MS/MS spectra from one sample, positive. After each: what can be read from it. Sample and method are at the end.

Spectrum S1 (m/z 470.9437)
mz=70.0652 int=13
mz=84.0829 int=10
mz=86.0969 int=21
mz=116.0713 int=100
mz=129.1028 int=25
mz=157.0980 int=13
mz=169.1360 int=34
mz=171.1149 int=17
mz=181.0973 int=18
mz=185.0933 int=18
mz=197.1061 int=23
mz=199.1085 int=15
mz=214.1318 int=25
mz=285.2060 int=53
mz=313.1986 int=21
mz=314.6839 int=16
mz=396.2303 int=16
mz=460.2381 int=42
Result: Small ions: 116.0713 C5H10NO2+, 86.0969 C5H12N+, 70.0652 C4H8N+. Observed at 3.2 min.

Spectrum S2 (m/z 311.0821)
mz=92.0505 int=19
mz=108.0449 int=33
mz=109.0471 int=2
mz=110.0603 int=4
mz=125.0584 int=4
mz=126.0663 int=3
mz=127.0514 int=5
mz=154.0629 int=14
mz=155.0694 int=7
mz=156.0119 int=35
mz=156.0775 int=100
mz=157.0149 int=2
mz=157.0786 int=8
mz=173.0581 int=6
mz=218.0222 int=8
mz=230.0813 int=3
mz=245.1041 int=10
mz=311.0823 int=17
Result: Likely Sulfadimethoxine, COc1cc(NS(=O)(=O)c2ccc(N)cc2)nc(OC)n1 (C12H14N4O4S, [M+H]+). Class: Benzene and substituted derivatives. Observed at 3.9 min.
Assigned peaks: 92.0505: C6H6N+ from *c1ccc(N)cc1; 108.0449: C6H6NO+; 110.0603: C6H8NO+; 127.0514: C5H7N2O2+; 154.0629: C6H8N3O2+ from *Nc1cc(OC)nc(OC)n1; 156.0119: C6H6NO2S+ from *S(=O)(=O)c1ccc(N)cc1; 156.0775: C6H10N3O2+ from *Nc1cc(OC)nc(OC)n1; 245.1041: C12H13N4O2+ loss of H2O2S; 311.0823: C12H15N4O4S+ precursor
Chance of each structure for C12H14N4O4S [M+H]+: Sulfadimethoxine, COc1cc(NS(=O)(=O)c2ccc(N)cc2)nc(OC)n1: 0.79; sulphamoprine, COc1cc(OC)nc(NS(=O)(=O)c2ccc(N)cc2)n1: 0.09; Sulfadoxine, COc1ncnc(NS(=O)(=O)c2ccc(N)cc2)c1OC: 0.05; other: 0.07

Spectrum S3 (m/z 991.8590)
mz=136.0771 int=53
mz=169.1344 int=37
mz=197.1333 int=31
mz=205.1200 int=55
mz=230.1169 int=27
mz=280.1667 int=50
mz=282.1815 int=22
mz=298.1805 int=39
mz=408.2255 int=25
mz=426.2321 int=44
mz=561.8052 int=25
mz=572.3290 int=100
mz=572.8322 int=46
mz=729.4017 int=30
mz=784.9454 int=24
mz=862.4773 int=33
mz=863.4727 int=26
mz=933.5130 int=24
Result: Small ions: 136.0771 C8H10NO+. Observed at 4.1 min.

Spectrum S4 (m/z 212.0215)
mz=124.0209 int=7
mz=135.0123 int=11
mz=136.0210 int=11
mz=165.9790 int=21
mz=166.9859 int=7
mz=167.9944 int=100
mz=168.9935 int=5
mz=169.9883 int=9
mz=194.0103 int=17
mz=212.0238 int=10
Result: Likely 2-(1,3-benzothiazol-2-ylsulfanyl)ethanol, OCCSc1nc2ccccc2s1 (C9H9NOS2, [M+H]+). Class: Benzothiazoles. Observed at 4.3 min.
Assigned peaks: 165.9790: C7H4NS2+ loss of C2H6O; 167.9944: C7H6NS2+ loss of C2H4O; 194.0103: C9H8NS2+ loss of H2O
Chance of each structure for C9H9NOS2 [M+H]+: 2-(1,3-benzothiazol-2-ylsulfanyl)ethanol, OCCSc1nc2ccccc2s1: 0.73; 1-(1,3-benzothiazol-2-ylsulfanyl)ethanol, CC(O)Sc1nc2ccccc2s1: 0.03; 2-(2,1-benzothiazol-3-ylsulfanyl)ethanol, OCCSc1snc2ccccc12: 0.03; other: 0.21

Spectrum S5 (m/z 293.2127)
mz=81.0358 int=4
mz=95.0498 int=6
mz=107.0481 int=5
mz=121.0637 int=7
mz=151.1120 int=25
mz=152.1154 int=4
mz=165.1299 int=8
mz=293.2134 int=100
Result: The ion is C18H29O3+. This scan alone may not settle the call. Observed at 6.3 min.
Assigned peaks: 95.0498: C6H7O+; 151.1120: C10H15O+; 293.2134: C18H29O3+ precursor

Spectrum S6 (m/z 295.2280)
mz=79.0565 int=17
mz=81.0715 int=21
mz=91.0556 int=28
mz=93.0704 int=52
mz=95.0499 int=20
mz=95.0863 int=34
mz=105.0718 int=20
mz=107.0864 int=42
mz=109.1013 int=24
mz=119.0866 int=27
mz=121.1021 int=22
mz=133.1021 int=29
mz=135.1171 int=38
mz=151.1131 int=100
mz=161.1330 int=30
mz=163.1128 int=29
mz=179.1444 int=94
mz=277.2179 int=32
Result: Likely formula C18H30O3 ([M+H]+, ion C18H31O3+). Observed at 6.7 min.
Assigned peaks: 81.0715: C6H9+; 91.0556: C7H7+; 93.0704: C7H9+; 95.0499: C6H7O+; 95.0863: C7H11+; 107.0864: C8H11+; 109.1013: C8H13+; 119.0866: C9H11+; 121.1021: C9H13+; 133.1021: C10H13+; 135.1171: C10H15+; 151.1131: C10H15O+; 161.1330: C12H17+; 163.1128: C11H15O+; 179.1444: C12H19O+; 277.2179: C18H29O2+ loss of H2O

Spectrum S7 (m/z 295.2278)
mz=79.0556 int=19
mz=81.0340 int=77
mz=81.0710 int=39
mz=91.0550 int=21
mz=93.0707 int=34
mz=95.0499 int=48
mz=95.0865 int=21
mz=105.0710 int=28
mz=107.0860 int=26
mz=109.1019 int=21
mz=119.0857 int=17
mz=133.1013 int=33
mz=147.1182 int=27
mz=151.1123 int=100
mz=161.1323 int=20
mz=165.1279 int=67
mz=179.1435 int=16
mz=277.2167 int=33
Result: Probably FA 18:3;O, C18H30O3, as [M+H]+. Observed at 6.8 min.
Assigned peaks: 79.0556: C6H7+; 81.0340: C5H5O+; 81.0710: C6H9+; 91.0550: C7H7+; 93.0707: C7H9+; 95.0499: C6H7O+; 95.0865: C7H11+; 105.0710: C8H9+; 107.0860: C8H11+; 109.1019: C8H13+; 119.0857: C9H11+; 133.1013: C10H13+; 147.1182: C11H15+; 151.1123: C10H15O+; 161.1323: C12H17+; 165.1279: C11H17O+; 179.1435: C12H19O+; 277.2167: C18H29O2+ loss of H2O

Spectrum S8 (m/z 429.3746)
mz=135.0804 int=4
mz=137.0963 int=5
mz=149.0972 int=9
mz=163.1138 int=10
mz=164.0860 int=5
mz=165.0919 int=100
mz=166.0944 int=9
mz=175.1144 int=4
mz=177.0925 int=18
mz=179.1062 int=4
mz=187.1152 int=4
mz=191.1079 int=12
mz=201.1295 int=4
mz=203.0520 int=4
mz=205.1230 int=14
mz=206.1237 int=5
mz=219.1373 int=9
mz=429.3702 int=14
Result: Likely formula C29H48O2 ([M+H]+, ion C29H49O2+). Class: Prenol lipids. Observed at 10.1 min.
Assigned peaks: 137.0963: C9H13O+; 149.0972: C10H13O+; 163.1138: C11H15O+; 165.0919: C10H13O2+; 177.0925: C11H13O2+; 191.1079: C12H15O2+; 205.1230: C13H17O2+; 429.3702: C29H49O2+ precursor
Chance of each structure for C29H48O2 [M+H]+: C=C(C)CCCC(C)CCCC(C)CCCC1(C)CCc2c(C)c(O)c(C)c(C)c2O1: 0.30; C=C(C)C(CCC(C)CCCC(C)C)CCC1(C)CCc2c(C)c(O)c(C)c(C)c2O1: 0.03; other: 0.67

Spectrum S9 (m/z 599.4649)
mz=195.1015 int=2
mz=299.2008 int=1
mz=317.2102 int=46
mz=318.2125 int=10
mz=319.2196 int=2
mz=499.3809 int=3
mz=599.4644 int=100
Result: Likely formula C36H64O5 ([M+Na]+, ion C36H64NaO5+). Class: Fatty Acyls. Observed at 10.4 min.
Assigned peaks: 317.2102: C18H30NaO3+; 499.3809: C30H52NaO4+; 599.4644: C36H64NaO5+ precursor

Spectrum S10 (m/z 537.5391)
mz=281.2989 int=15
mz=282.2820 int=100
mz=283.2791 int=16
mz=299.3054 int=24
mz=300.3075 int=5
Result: Tentatively N-[2-(hexadecanoylamino)ethyl]hexadecanamide, CCCCCCCCCCCCCCCC(=O)NCCNC(=O)CCCCCCCCCCCCCCC or a related isomer (C34H68N2O2, [M+H]+). Class: Fatty Acyls. Observed at 11.5 min.
Assigned peaks: 281.2989: C18H37N2+; 282.2820: C18H36NO+; 299.3054: C18H39N2O+
Chance of each structure for C34H68N2O2 [M+H]+: N-[2-(hexadecanoylamino)ethyl]hexadecanamide, CCCCCCCCCCCCCCCC(=O)NCCNC(=O)CCCCCCCCCCCCCCC: 0.68; other: 0.32

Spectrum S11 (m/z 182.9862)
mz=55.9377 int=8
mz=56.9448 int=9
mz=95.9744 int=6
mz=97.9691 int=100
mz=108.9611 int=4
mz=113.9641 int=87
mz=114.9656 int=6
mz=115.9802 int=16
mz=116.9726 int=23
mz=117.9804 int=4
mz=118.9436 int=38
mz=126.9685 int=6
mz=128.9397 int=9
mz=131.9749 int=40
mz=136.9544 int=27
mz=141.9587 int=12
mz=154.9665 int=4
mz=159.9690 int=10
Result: Likely inorganic or metal-containing ion. Observed at 12.4 min.

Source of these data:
Sample origin: Homo sapiens
Mass spectrometer: maXis
Preparation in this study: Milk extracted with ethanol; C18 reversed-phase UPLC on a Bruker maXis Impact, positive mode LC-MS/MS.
Study design: Human breast milk from mothers of late preterm infants was profiled by untargeted metabolomics.
Clinical group: healthy
Material: breast milk
Extract: ethanol
Method: C18 RP-UPLC, positive mode, Bruker maXis Impact
Accession: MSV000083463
